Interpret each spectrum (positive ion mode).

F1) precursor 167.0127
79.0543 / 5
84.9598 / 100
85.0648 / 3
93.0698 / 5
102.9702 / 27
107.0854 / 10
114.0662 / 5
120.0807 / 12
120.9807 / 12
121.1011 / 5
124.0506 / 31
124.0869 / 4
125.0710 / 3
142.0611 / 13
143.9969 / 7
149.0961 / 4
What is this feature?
Reads as inorganic or metal-containing ion. A better scan would help confirm this. Elutes at 4.6 min.

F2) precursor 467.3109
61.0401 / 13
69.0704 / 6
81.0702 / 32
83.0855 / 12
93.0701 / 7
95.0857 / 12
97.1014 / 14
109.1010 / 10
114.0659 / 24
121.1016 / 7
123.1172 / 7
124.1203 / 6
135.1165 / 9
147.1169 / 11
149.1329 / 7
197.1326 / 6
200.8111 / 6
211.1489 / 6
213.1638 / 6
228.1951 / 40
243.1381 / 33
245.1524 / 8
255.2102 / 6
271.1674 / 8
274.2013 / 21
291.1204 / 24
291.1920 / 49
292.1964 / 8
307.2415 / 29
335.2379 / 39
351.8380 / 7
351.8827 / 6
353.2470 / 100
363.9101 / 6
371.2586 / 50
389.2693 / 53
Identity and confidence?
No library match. Candidate ion formulas, none certain: C25H43N2O6+ (score 0.60, explains 88%). Under C25H43N2O6+: assigned ions: 389.2693 C24H37O4+, 371.2586 C24H35O3+, 353.2470 C24H33O2+, 335.2379 C24H31O+, 307.2415 C23H31+, 291.1920 C13H27N2O5+, 274.2013 C14H28NO4+, 255.2102 C19H27+, 243.1381 C16H19O2+, 228.1951 C13H26NO2+, 213.1638 C16H21+, 211.1489 C16H19+, 197.1326 C15H17+, 149.1329 C11H17+, 147.1169 C11H15+, 135.1165 C10H15+, 123.1172 C9H15+, 121.1016 C9H13+, 109.1010 C8H13+, 97.1014 C7H13+, 95.0857 C7H11+, 93.0701 C7H9+, 83.0855 C6H11+, 81.0702 C6H9+, 69.0704 C5H9+. Elutes at 4.6 min.

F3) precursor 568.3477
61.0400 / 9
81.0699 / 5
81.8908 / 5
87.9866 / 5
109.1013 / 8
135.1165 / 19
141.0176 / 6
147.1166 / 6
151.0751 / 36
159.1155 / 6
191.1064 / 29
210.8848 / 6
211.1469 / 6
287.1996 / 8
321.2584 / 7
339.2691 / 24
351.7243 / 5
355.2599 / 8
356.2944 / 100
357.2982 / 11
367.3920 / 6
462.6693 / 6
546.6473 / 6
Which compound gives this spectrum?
Ion C30H50NO9+, likely [M+H]+ of C30H49NO9; structure open. Class: Steroids and steroid derivatives. Elutes at 4.6 min.
Peaks: 356.2944 C24H38NO+; 339.2691 C24H35O+; 287.1996 C19H27O2+; 191.1064 C12H15O2+; 151.0751 C9H11O2+; 147.1166 C11H15+; 141.0176 C6H5O4+; 135.1165 C10H15+; 109.1013 C8H13+; 81.0699 C6H9+
Structure candidates for C30H49NO9 [M+H]+, most likely first: CC(CCC(N)=O)C1CCC2C3CCC4CC(OC5OC(C(=O)O)C(O)C(O)C5O)CCC4(C)C3CC(O)C12C (in silico) 16%; not listed 84%

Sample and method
Sample origin: Homo sapiens
Mass spectrometer: Q Exactive
Study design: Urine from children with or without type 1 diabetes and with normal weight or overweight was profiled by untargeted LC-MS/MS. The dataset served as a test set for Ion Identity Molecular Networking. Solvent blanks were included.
This injection: clinical group: no diabetes, overweight; method: C18 RP-UHPLC, positive mode, Q Exactive; material: urine
Title: IIN - Seed Urine Data
Tags: Urine, Diabetes, Human
